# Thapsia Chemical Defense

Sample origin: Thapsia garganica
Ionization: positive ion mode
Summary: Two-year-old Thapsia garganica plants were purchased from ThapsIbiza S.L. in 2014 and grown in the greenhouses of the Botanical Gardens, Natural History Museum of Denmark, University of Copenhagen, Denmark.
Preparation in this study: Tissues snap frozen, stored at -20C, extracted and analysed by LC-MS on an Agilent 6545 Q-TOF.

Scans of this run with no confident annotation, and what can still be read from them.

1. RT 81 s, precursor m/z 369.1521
m/z 369.1525 / 100 = precursor, 177.0549 / 30 = C10H9O3+, 207.1379 / 15 = C13H19O2+, 191.1432 / 12 = C13H19O+, 133.0647 / 8 = C9H9O+, 189.1292 / 5, 145.0307 / 2, 208.1400 / 2, 155.0948 / 1, 333.1236 / 1
-> Ion formula probably C18H25O8+. A better scan would help confirm this. Confidence 0.65.

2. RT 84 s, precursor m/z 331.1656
m/z 281.1279 / 100 = C17H17N2O2+ loss of CH6O2, 299.1384 / 55 = C17H19N2O3+ loss of CH4O, 253.1323 / 32 = C16H17N2O+ loss of C2H6O3, 252.1260 / 12 = C16H16N2O+•, 251.1168 / 6 = C16H15N2O+ loss of C2H8O3, 237.0996 / 5 = C15H13N2O+ loss of C3H10O3, 224.0934 / 5, 209.1080 / 5 = C14H13N2+, 105.0705 / 4 = C8H9+, 224.1283 / 4
-> Ion C18H23N2O4+, likely [M+H]+ of C18H22N2O4; structure open. Confidence 0.79.
Ranked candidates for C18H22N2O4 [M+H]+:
C=CC1=C(C)C(=O)NC1=Cc1[nH]c(COC)c(CCC(=O)O)c1C: 0.12
CCC1=C(C)C(=O)NC1=Cc1[nH]c(C=O)c(CCC(=O)OC)c1C: 0.04
other: 0.84

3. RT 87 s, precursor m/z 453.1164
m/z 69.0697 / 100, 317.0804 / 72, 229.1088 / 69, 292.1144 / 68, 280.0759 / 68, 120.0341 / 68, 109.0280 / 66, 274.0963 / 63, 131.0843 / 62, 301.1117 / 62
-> Fragments with one fitting formula: 69.0697 C5H9+. Formula: undetermined. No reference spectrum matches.

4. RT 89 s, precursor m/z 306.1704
m/z 118.0645 / 100 = C8H8N+, 85.0282 / 70 = C4H5O2+, 176.1428 / 70 = C12H18N+, 57.0329 / 42 = C3H5O+, 146.0961 / 40 = C10H12N+, 162.0913 / 19 = C10H12NO+, 132.0806 / 15 = C9H10N+, 71.0117 / 14 = C3H3O2+, 99.0431 / 12 = C5H7O2+, 133.0880 / 12
-> Ion formula probably C17H24NO4+. Confidence 0.56.

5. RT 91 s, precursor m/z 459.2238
m/z 109.1005 / 100 = C8H13+, 135.1170 / 55 = C10H15+, 95.0858 / 44 = C7H11+, 133.1006 / 35 = C10H13+, 109.0649 / 26 = C7H9O+, 137.0964 / 26 = C9H13O+, 119.0852 / 26 = C9H11+, 121.1008 / 22 = C9H13+, 123.0805 / 19 = C8H11O+, 81.0699 / 16 = C6H9+
-> [M+H]+ of C22H34O10; a weak lead is CC1=CC(=O)CC(C)(C)C1CCC(C)OC1OC(COC(=O)CC(=O)O)C(O)C(O)C1O or something close to it. Likely class: Fatty Acyls. Confidence 0.51.
Ranked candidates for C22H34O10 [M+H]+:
CC1=CC(=O)CC(C)(C)C1CCC(C)OC1OC(COC(=O)CC(=O)O)C(O)C(O)C1O: 0.38
other: 0.62

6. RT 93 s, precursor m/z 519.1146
m/z 271.0606 / 100 = C15H11O5+, 272.0640 / 11, 519.1168 / 10 = precursor, 265.1772 / 4, 321.2043 / 4, 178.1212 / 4, 133.1022 / 4, 193.0993 / 4, 135.1163 / 4, 315.0984 / 4
-> Ion formula probably C24H23O13+. Confidence 0.59.
Ranked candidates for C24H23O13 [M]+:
Pelargonidin 3-O-(6-O-malonyl-glucoside), O=C(O)CC(=O)OCC1OC(Oc2cc3c(O)cc(O)cc3[o+]c2-c2ccc(O)cc2)C(O)C(O)C1O: 0.33
other: 0.67

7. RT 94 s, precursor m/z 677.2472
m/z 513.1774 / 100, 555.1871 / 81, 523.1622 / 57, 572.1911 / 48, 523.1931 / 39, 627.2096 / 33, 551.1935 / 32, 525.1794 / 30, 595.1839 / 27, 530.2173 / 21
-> Ranked ion formulas (unconfirmed): C39H37N2O9+ (score 0.11, explains 100%). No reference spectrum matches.

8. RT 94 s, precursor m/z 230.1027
m/z 154.0853 / 100 = C8H12NO2+ loss of C2H4O3, 75.0434 / 67 = C3H7O2+, 122.0592 / 57 = C7H8NO+, 165.0766 / 16 = C9H11NO2+•, 47.0487 / 14 = C2H7O+, 182.0793 / 9 = C9H12NO3+ loss of CH4O2, 197.1026 / 9, 137.0824 / 7, 94.0639 / 6 = C6H8N+, 160.1184 / 6
-> Ion formula probably C10H16NO5+. Confidence 0.51.

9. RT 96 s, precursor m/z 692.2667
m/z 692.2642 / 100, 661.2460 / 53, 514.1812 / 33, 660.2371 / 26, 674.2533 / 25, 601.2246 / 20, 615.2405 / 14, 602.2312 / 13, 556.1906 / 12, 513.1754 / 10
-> Neutral losses: H2O to 674.2533, CH4O to 660.2371. Ranked ion formulas (unconfirmed): C32H42N3O14+ (score 0.33, explains 93%). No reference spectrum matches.

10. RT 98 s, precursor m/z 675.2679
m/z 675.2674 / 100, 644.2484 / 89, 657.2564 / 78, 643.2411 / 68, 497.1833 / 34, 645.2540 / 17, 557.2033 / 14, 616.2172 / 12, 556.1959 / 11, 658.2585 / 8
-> Neutral losses: H2O to 657.2564, CH4O to 643.2411. Ranked ion formulas (unconfirmed): C40H39N2O8+ (score 0.15, explains 96%). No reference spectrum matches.

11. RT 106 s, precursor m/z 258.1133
m/z 79.0531 / 100 = C6H7+, 144.0798 / 69 = C10H10N+, 145.0878 / 61 = C10H11N+•, 134.0584 / 52 = C8H8NO+, 43.0538 / 42 = C3H7+, 128.0619 / 38 = C10H8+•, 106.0640 / 37 = C7H8N+, 77.0373 / 29 = C6H5+, 169.0880 / 26 = C12H11N+•, 65.0377 / 25 = C5H5+
-> Ion formula probably C15H16NO3+. Confidence 0.59.
Ranked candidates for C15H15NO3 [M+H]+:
Cc1ccccc1N1C(=O)C2C3CCC(O3)C2C1=O: 0.14
other: 0.86

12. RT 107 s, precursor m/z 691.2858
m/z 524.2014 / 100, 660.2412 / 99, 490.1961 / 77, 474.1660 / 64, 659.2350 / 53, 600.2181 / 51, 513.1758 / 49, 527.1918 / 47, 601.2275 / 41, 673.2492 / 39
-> Neutral losses: CH5N to 660.2412, C3H9NO2 to 600.2181. Formula: undetermined. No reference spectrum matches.

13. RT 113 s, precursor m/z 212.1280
m/z 122.0597 / 100 = C7H8NO+ loss of C4H10O2, 136.0752 / 46 = C8H10NO+ loss of C3H8O2, 108.0808 / 45 = C7H10N+, 67.0537 / 37 = C5H7+, 94.0649 / 24 = C6H8N+, 93.0558 / 17 = C6H7N+•, 77.0374 / 15 = C6H5+, 150.0535 / 13 = C8H8NO2+ loss of C3H10O, 120.0447 / 8, 69.0689 / 8 = C5H9+
-> Ion C11H18NO3+, likely [M+H]+ of C11H17NO3; structure open. Confidence 0.84.

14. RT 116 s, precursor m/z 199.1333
m/z 111.0447 / 100 = C6H7O2+ loss of C5H12O, 55.0545 / 51 = C4H7+, 125.0588 / 32 = C7H9O2+ loss of C4H10O, 135.0807 / 30 = C9H11O+ loss of C2H8O2, 143.0844 / 29, 46.0288 / 17, 129.0707 / 15, 89.0135 / 14, 111.0275 / 13, 108.9960 / 10
-> Ion C11H19O3+, likely [M+H]+ of C11H18O3; structure open. Confidence 0.74.

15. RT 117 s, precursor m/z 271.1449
m/z 241.0972 / 100 = C14H13N2O2+ loss of C2H6, 256.1198 / 17 = C15H16N2O2+•, 213.1020 / 15 = C13H13N2O+ loss of C3H6O, 242.1038 / 13 = C14H14N2O2+•, 211.1214 / 13 = C14H15N2+ loss of C2H4O2, 239.1169 / 8 = C15H15N2O+ loss of CH4O, 227.0796 / 7 = C13H11N2O2+ loss of C3H8, 255.1126 / 6 = C15H15N2O2+ loss of CH4, 211.1468 / 5, 214.1112 / 5
-> Ion C16H19N2O2+, likely [M+H]+ of C16H18N2O2; structure open. Confidence 0.87.

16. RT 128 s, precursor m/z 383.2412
m/z 67.0544 / 100 = C5H7+, 109.1016 / 81 = C8H13+, 79.0536 / 67 = C6H7+, 43.0171 / 66 = C2H3O+, 55.0532 / 56 = C4H7+, 253.0974 / 42, 270.0349 / 41, 55.0180 / 40 = C3H3O+, 172.0409 / 40, 168.0405 / 39
-> Tentatively the lipid MG 16:1;O2 (C19H36O6, [M+Na]+). Another ion of the same compound would help confirm this. Confidence 0.54.

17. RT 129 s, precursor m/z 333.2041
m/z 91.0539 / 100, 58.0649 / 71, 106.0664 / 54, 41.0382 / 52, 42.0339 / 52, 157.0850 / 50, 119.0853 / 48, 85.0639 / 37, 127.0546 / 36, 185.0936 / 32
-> Fragments with one fitting formula: 127.0546 C10H7+, 119.0853 C9H11+, 91.0539 C7H7+, 58.0649 C3H8N+, 42.0339 C2H4N+, 41.0382 C3H5+. Commonly read as 91.0539 (benzyl or tropylium), though other structures fit. Formula: undetermined. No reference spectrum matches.

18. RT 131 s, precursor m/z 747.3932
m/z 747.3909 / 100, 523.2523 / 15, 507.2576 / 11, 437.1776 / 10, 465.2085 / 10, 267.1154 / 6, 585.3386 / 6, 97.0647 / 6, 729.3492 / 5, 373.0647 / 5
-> Neutral losses: C6H10O5 to 585.3386. Formula: undetermined. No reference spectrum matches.

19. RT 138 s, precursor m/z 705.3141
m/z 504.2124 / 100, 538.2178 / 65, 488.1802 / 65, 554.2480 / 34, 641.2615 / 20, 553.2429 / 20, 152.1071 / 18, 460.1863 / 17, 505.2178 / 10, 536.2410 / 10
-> Fragments with one fitting formula: 152.1071 C9H14NO+. Formula: undetermined. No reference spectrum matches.

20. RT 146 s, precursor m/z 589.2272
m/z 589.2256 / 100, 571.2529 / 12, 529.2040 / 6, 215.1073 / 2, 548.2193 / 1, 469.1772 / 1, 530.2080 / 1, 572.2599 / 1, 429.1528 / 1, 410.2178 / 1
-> Ion formula probably C28H38NaO12+.

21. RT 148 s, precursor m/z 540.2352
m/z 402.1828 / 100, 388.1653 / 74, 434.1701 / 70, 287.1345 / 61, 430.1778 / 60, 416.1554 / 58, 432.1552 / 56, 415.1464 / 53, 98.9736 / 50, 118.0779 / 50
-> Formula: undetermined. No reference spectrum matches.

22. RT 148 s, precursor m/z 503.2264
m/z 157.1008 / 100 = C12H13+, 142.0769 / 42 = C11H10+•, 93.0693 / 10 = C7H9+, 171.1157 / 9 = C13H15+, 133.0996 / 8 = C10H13+, 111.0403 / 6 = C4H8NaO2+, 141.0689 / 6 = C11H9+, 83.0095 / 5 = C2H4NaO2+, 181.0974 / 5, 158.1023 / 5
-> Ion formula probably C25H36NaO9+. Another ion of the same compound would help confirm this. Confidence 0.59.

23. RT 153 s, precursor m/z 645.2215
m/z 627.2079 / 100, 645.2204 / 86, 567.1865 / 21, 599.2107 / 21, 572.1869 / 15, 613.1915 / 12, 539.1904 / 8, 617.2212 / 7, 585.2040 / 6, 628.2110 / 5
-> Neutral losses: H2O to 627.2079, CH4O to 613.1915. Ranked ion formulas (unconfirmed): C36H34N2NaO8+ (score 0.36, explains 90%). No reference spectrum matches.

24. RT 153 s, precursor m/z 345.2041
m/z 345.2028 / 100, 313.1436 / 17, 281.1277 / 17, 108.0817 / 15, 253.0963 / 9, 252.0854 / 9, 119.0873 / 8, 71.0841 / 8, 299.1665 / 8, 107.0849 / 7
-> Ion formula probably C19H30NaO4+. Another ion of the same compound would help confirm this.

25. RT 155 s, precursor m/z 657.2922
m/z 579.2614 / 100 = C34H35N4O5+ loss of C2H6O3, 607.2544 / 48 = C35H35N4O6+ loss of CH6O2, 657.2929 / 26 = precursor, 547.2314 / 26, 580.2585 / 24 = C35H36N2O6+•, 639.2805 / 20 = C36H39N4O7+ loss of H2O, 519.2375 / 18, 566.2536 / 14 = C35H36NO6+ loss of CH5N3O2, 597.2679 / 13 = C34H37N4O6+ loss of C2H4O2, 501.1956 / 13 = C24H29N4O8+
-> Ion formula probably C36H41N4O8+. Likely class: Tetrapyrroles and derivatives. Confidence 0.57.
Ranked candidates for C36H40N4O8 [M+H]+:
Cc1c2[nH]c(c1CCC(=O)O)C=c1[nH]c(c(CCC(=O)O)c1C)=Cc1[nH]c(c(CCC(=O)O)c1C)C=c1[nH]c(c(CCC(=O)O)c1C)=C2: 0.20
C=CC1=C(C)C(=CC2=NC(=C3c4[nH]c(C(O)c5[nH]c(C=O)c(C)c5CC)c(C)c4C(=O)C3C(=O)OC)C(CCC(=O)OC)C2C)NC1=O (in silico): 0.03
other: 0.77

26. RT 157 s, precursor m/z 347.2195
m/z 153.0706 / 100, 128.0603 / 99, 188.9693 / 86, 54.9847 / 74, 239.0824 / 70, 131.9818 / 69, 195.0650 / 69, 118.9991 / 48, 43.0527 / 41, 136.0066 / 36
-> Ion formula probably C19H32NaO4+. Another ion of the same compound would help confirm this.

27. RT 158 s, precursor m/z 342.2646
m/z 125.0957 / 100 = C8H13O+, 97.1002 / 55 = C7H13+, 107.0848 / 54 = C8H11+, 185.1185 / 48 = C13H15N+•, 275.1982 / 32 = C18H27O2+ loss of CH9NO2, 79.0533 / 29 = C6H7+, 147.1166 / 26 = C11H15+, 55.0535 / 22 = C4H7+, 157.1212 / 21 = C9H17O2+, 153.0892 / 21 = C9H13O2+
-> Ion formula probably C19H36NO4+. Confidence 0.83.

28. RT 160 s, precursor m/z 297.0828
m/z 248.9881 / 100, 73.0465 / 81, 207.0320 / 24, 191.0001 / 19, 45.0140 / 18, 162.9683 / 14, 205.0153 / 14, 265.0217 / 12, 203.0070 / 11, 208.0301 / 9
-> Reads as siloxane background ion. Confidence 0.95.

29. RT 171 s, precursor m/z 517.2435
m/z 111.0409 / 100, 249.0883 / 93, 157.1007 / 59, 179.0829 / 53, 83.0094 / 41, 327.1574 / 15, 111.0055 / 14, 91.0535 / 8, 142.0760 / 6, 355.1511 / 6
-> Ion formula probably C28H37O9+. A better scan would help confirm this. Some main peaks are unassigned, so the spectrum may be mixed.

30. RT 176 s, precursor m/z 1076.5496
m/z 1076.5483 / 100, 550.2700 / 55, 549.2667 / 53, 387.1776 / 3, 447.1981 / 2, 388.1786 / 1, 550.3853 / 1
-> Ion formula probably C54H84NaO20+. The selected precursor is its M+1 isotope peak.

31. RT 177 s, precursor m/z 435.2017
m/z 143.0849 / 100 = C11H11+, 43.0174 / 94 = C2H3O+, 43.0533 / 63 = C3H7+, 128.0612 / 45 = C10H8+•, 160.0877 / 44 = C11H12O+•, 161.0957 / 39 = C11H13O+, 171.0795 / 38 = C12H11O+, 213.0914 / 36 = C14H13O2+, 145.0643 / 29 = C10H9O+, 189.0918 / 29
-> Ion formula probably C23H31O8+. Confidence 0.56.

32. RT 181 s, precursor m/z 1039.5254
m/z 125.0570 / 100 = C5H10NaO2+, 249.0884 / 82, 341.1723 / 54, 179.0829 / 42, 157.1009 / 24 = C12H13+, 83.0098 / 21 = C2H4NaO2+, 267.0994 / 17, 369.1677 / 9, 281.1509 / 8, 111.0050 / 6 = C3H4NaO3+
-> Ion formula probably C54H80NaO18+. Confidence 0.71.

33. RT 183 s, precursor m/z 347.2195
m/z 142.0777 / 100 = C11H10+•, 43.0177 / 71 = C2H3O+, 145.1012 / 45 = C11H13+, 141.0694 / 42 = C11H9+, 156.0949 / 39, 105.0707 / 34 = C8H9+, 157.1018 / 33 = C12H13+, 118.0742 / 29, 85.0287 / 27 = C4H5O2+, 155.0854 / 27 = C12H11+
-> Ion C21H31O4+, likely [M+H]+ of C21H30O4; structure open. Confidence 0.81.

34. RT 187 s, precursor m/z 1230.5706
m/z 447.2014 / 100 = C24H31O8+, 507.2229 / 74, 624.3005 / 17, 547.2560 / 10, 83.0492 / 9 = C5H7O+, 259.0950 / 6 = C15H15O4+, 271.1311 / 4 = C17H19O3+, 508.2227 / 4, 231.1003 / 3, 447.3058 / 3
-> Ion formula probably C62H88NO24+. Another ion of the same compound would help confirm this. Confidence 0.73.
